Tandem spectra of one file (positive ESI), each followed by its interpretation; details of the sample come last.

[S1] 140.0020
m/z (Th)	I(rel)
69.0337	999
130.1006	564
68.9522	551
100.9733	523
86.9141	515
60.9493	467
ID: Likely inorganic or metal-containing ion. (p = 0.65). It comes off at 46 s. CE 35.

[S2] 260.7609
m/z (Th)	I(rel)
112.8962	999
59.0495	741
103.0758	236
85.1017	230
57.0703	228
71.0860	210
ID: No confident match or formula. The spectrum may be mixed. It comes off at 45 s. CE 35.

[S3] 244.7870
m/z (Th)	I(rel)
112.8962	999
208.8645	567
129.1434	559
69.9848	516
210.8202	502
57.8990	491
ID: Likely inorganic or metal-containing ion. (p = 0.65). It comes off at 52 s. CE 35.

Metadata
Source: Vibrio cholerae
Mass spectrometer: Thermo Fusion Orbitrap
Study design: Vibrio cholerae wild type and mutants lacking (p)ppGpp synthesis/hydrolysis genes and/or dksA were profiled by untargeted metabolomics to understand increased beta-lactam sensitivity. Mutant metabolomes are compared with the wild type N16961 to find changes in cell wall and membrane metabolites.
Strain: N16961 background
Material: bacterial cells
Method: hilic pos
This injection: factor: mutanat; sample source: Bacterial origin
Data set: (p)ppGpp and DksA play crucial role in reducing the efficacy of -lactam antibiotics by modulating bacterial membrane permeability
